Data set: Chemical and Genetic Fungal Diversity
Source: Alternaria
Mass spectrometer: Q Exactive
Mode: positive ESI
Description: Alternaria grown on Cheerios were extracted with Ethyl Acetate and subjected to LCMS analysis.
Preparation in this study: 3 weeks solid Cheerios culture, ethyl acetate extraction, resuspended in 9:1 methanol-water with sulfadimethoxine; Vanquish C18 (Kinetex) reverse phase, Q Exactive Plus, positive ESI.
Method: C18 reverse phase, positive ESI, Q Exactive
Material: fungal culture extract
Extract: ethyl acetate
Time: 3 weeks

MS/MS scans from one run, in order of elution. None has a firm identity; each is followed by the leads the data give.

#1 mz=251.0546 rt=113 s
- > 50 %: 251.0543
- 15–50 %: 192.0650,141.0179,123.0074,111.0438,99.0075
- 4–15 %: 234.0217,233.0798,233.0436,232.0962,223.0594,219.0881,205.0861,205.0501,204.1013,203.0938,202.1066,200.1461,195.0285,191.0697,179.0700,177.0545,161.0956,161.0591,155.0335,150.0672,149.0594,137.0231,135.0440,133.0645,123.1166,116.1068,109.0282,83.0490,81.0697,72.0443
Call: Composition C12H11O6+; not identified further. Confidence 0.99.
Peak formulas, by exact mass: 83.0490 C5H7O+ | 99.0075 C4H3O3+ | 109.0282 C6H5O2+ | 111.0438 C6H7O2+ | 133.0645 C9H9O+ | 135.0440 C8H7O2+ | 137.0231 C7H5O3+ | 141.0179 C6H5O4+ | 149.0594 C9H9O2+ | 150.0672 C9H10O2+• | 155.0335 C7H7O4+ | 161.0591 C10H9O2+ | 177.0545 C10H9O3+ | 179.0700 C10H11O3+ | 195.0285 C9H7O5+ | 205.0501 C11H9O4+ | 223.0594 C11H11O5+ | 233.0436 C12H9O5+ | 251.0543 precursor

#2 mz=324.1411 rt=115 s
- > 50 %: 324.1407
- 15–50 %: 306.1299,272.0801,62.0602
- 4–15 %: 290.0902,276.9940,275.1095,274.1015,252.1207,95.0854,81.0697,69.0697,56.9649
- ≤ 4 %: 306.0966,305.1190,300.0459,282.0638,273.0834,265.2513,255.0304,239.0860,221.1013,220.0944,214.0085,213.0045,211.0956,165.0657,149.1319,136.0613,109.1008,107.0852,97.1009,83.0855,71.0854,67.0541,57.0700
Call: Ion formula probably C14H23NNaO6+. Confidence 0.63.
Peak formulas, by exact mass: 57.0700 C4H9+ | 62.0602 C2H8NO+ | 67.0541 C5H7+ | 69.0697 C5H9+ | 71.0854 C5H11+ | 81.0697 C6H9+ | 83.0855 C6H11+ | 95.0854 C7H11+ | 97.1009 C7H13+ | 107.0852 C8H11+ | 109.1008 C8H13+ | 211.0956 C11H15O4+ | 220.0944 C10H15NNaO3+ | 221.1013 C9H17O6+ | 252.1207 C11H19NNaO4+ | 306.1299 C14H21NNaO5+ | 324.1407 precursor

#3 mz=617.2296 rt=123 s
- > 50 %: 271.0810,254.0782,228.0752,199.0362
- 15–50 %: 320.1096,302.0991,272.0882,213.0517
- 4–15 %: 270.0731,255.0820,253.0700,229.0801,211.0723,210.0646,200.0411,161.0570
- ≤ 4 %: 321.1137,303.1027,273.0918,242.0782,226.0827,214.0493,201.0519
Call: Ion formula probably C28H38N2NaO12+. Confidence 0.64.
Ranked candidates for C14H19NO6 [2M+Na]+: Triticone E, CCC=C1C=CC(=O)C(O)C12C(=O)N(OC)C(C)(O)C2O, p=0.30 | not listed, p=0.70
Peak formulas, by exact mass: 161.0570 C8H10NaO2+ | 199.0362 C10H8NaO3+ | 211.0723 C12H12NaO2+ | 213.0517 C11H10NaO3+ | 228.0752 C12H13NaO3+• | 253.0700 C12H13O6+ | 254.0782 C13H13NNaO3+ | 270.0731 C13H13NNaO4+ | 271.0810 C12H15O7+ | 272.0882 C13H15NNaO4+ | 302.0991 C14H17NNaO5+ | 320.1096 C14H19NNaO6+

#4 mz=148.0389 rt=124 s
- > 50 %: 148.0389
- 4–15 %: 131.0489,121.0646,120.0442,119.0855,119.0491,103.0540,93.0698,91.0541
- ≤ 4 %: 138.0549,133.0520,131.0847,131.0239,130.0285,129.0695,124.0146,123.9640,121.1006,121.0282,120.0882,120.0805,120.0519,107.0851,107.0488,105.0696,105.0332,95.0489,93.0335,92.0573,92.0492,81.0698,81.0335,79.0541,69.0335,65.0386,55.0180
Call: Ion C8H6NO2+, likely [M+H]+ of C8H5NO2; structure open.

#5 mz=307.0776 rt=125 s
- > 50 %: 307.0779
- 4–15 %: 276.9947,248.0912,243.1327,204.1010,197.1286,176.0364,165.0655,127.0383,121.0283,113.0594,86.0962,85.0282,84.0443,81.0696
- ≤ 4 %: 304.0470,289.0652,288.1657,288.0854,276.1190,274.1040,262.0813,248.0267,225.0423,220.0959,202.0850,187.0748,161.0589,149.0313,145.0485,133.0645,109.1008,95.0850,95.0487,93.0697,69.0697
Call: Low-mass fragments fit 127.0383 C6H7O3+, 113.0594 C6H9O2+, 109.1008 C8H13+, 95.0850 C7H11+, 95.0487 C6H7O+, 93.0697 C7H9+, 86.0962 C5H12N+, 85.0282 C4H5O2+, 84.0443 C4H6NO+, 81.0696 C6H9+, 69.0697 C5H9+. Commonly read as 86.0962 (leucine or isoleucine immonium), 84.0443 (glutamate or glutamine fragment), though other structures fit.

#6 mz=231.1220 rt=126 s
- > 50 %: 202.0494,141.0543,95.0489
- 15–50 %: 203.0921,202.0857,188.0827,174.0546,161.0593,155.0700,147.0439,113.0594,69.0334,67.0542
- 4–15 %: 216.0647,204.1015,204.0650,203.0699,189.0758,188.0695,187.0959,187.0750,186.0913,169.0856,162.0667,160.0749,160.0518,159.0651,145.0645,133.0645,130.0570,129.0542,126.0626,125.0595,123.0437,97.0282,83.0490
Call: Ion formula probably C11H19O5+. Confidence 0.81.
Peak formulas, by exact mass: 67.0542 C5H7+ | 69.0334 C4H5O+ | 83.0490 C5H7O+ | 95.0489 C6H7O+ | 97.0282 C5H5O2+ | 113.0594 C6H9O2+ | 123.0437 C7H7O2+ | 125.0595 C7H9O2+ | 129.0542 C6H9O3+ | 133.0645 C9H9O+ | 141.0543 C7H9O3+ | 145.0645 C10H9O+ | 147.0439 C9H7O2+ | 155.0700 C8H11O3+ | 159.0651 C7H11O4+ | 161.0593 C10H9O2+ | 162.0667 C10H10O2+• | 169.0856 C9H13O3+ | 187.0959 C9H15O4+ | 189.0758 C8H13O5+

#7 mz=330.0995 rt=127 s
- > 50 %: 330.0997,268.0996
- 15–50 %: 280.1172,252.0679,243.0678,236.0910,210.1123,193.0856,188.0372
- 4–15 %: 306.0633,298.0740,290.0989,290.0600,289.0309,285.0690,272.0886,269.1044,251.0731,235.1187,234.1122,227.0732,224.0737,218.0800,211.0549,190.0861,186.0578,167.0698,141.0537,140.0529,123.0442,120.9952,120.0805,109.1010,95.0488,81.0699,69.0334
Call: Ion C14H20NO6S+, likely [M+H]+ of C14H19NO6S; structure open. A better scan would help confirm this. Confidence 0.85.
Peak formulas, by exact mass: 69.0334 C4H5O+ | 81.0699 C6H9+ | 95.0488 C6H7O+ | 109.1010 C8H13+ | 120.0805 C8H10N+ | 120.9952 C3H5O3S+ | 123.0442 C7H7O2+ | 140.0529 C7H10NS+ | 141.0537 C7H9O3+ | 167.0698 C9H11O3+ | 186.0578 C8H12NO2S+ | 188.0372 C7H10NO3S+ | 190.0861 C11H12NO2+ | 193.0856 C11H13O3+ | 210.1123 C11H16NO3+ | 218.0800 C12H12NO3+ | 224.0737 C11H14NO2S+ | 227.0732 C11H15O3S+ | 234.1122 C13H16NO3+ | 236.0910 C12H14NO4+ | 243.0678 C11H15O4S+ | 251.0731 C13H15O3S+ | 252.0679 C12H14NO3S+ | 268.0996 C13H18NO3S+ | 280.1172 C14H18NO5+ | 298.0740 C13H16NO5S+ | 330.0997 precursor

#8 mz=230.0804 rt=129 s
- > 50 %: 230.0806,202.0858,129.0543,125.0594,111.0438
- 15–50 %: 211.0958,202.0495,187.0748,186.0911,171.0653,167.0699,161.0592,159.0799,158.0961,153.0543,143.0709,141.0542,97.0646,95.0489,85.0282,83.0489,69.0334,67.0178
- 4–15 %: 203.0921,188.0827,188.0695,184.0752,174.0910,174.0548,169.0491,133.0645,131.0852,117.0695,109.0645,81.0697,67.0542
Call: Composition C13H12NO3+; not identified further. May be an in-source fragment. Confidence 1.00.
Peak formulas, by exact mass: 67.0178 C4H3O+ | 67.0542 C5H7+ | 69.0334 C4H5O+ | 83.0489 C5H7O+ | 85.0282 C4H5O2+ | 95.0489 C6H7O+ | 109.0645 C7H9O+ | 111.0438 C6H7O2+ | 117.0695 C9H9+ | 125.0594 C7H9O2+ | 131.0852 C10H11+ | 133.0645 C9H9O+ | 141.0542 C7H9O3+ | 153.0543 C8H9O3+ | 158.0961 C11H12N+ | 159.0799 C11H11O+ | 161.0592 C10H9O2+ | 174.0548 C10H8NO2+ | 174.0910 C11H12NO+ | 184.0752 C12H10NO+ | 186.0911 C12H12NO+ | 187.0748 C12H11O2+ | 188.0695 C11H10NO2+ | 188.0827 C12H12O2+• | 202.0495 C11H8NO3+ | 202.0858 C12H12NO2+ | 230.0806 precursor

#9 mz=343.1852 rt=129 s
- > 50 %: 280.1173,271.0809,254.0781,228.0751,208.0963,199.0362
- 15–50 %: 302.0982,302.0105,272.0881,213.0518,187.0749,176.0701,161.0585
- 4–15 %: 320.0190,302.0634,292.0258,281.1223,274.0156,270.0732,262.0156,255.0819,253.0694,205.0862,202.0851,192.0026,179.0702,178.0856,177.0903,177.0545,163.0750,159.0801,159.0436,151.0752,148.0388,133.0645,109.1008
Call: Low-mass fragments fit 151.0752 C9H11O2+, 109.1008 C8H13+.

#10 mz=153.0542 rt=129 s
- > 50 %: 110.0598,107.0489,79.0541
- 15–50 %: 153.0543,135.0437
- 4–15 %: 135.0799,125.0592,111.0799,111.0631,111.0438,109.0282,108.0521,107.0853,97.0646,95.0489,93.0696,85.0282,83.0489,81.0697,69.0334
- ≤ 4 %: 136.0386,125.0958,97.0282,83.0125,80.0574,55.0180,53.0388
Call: Ion C8H9O3+, likely [M+H]+ of C8H8O3; structure open. Confidence 0.95.
Ranked candidates for C8H8O3 [M+H]+: 6,8a-dihydro-4aH-pyrano[3,2-b]pyran-2-one, O=C1C=CC2OCC=CC2O1, p=0.06 | CC1OC1C=C1C=CC(=O)O1 (in silico), p=0.06 | 5-[(E)-4-hydroxybut-2-enylidene]furan-2-one, O=C1C=CC(=CC=CCO)O1, p=0.03 | not listed, p=0.85
Peak formulas, by exact mass: 69.0334 C4H5O+ | 79.0541 C6H7+ | 81.0697 C6H9+ | 83.0489 C5H7O+ | 85.0282 C4H5O2+ | 95.0489 C6H7O+ | 97.0646 C6H9O+ | 107.0489 C7H7O+ | 109.0282 C6H5O2+ | 111.0438 C6H7O2+ | 125.0592 C7H9O2+ | 135.0437 C8H7O2+ | 153.0543 precursor

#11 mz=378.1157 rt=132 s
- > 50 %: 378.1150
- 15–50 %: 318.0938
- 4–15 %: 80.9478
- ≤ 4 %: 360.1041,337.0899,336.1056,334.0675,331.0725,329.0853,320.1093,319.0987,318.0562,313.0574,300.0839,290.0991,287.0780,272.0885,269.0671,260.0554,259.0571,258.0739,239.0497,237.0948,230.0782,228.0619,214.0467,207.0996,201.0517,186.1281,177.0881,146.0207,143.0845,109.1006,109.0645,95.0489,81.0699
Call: Precursor loses H2O to 360.1041, C2H4O2 to 318.0938. Low-mass fragments fit 95.0489 C6H7O+, 81.0699 C6H9+.

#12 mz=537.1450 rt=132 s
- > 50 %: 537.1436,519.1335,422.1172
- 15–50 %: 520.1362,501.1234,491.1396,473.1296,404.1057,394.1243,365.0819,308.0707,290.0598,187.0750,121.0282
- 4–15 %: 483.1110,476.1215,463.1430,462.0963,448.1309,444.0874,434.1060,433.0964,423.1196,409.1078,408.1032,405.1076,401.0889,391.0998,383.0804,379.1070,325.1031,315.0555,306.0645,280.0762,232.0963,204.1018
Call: Precursor loses H2O to 519.1335, 2 H2O to 501.1234, CH2O2 to 491.1396, CH2O2 + H2O to 473.1296. Candidate ion formulas, none certain: C22H25N4O12+ 0.22.

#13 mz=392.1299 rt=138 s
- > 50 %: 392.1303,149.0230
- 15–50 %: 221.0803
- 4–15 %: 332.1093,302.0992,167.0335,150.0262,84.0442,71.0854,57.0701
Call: Precursor loses C2H4O2 to 332.1093. Low-mass fragments fit 84.0442 C4H6NO+, 71.0854 C5H11+, 57.0701 C4H9+. Candidate ion formulas, none certain: C15H26N3O5S2+ 0.35; C17H23NNaO8+ 0.11.

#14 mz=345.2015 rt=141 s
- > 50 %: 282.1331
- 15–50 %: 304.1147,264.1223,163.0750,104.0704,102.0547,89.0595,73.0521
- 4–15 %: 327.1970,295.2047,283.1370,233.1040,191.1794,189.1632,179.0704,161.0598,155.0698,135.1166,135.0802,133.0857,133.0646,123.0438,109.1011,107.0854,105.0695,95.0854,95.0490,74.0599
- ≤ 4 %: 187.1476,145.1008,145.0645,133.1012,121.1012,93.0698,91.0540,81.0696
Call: Low-mass fragments fit 155.0698 C8H11O3+, 135.0802 C9H11O+, 133.0857 C6H13O3+, 123.0438 C7H7O2+, 109.1011 C8H13+, 107.0854 C8H11+, 105.0695 C8H9+, 104.0704 C4H10NO2+, 102.0547 C4H8NO2+, 95.0490 C6H7O+, 89.0595 C4H9O2+, 74.0599 C3H8NO+. Commonly read as 89.0595 (polyethylene glycol unit), though other structures fit.

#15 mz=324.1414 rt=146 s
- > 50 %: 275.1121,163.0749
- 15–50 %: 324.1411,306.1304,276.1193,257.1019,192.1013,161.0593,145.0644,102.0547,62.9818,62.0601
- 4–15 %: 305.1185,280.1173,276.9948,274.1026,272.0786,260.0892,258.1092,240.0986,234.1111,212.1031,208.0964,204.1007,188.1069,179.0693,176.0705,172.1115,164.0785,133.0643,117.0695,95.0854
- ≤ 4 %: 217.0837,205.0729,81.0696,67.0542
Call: Precursor loses H2O to 306.1304. Low-mass fragments fit 172.1115 C12H14N+, 117.0695 C9H9+, 102.0547 C4H8NO2+, 62.0601 C2H8NO+. Candidate ion formulas, none certain: C14H23NNaO6+ 0.36.

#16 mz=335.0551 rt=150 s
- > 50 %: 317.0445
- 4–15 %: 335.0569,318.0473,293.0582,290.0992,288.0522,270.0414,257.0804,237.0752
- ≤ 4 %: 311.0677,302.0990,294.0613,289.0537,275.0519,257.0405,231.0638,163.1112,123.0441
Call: Ion formula probably C14H16NaO6S+. This ion alone may not settle the call. Confidence 0.84.
Peak formulas, by exact mass: 237.0752 C12H13O5+ | 317.0445 C14H14NaO5S+ | 335.0569 precursor
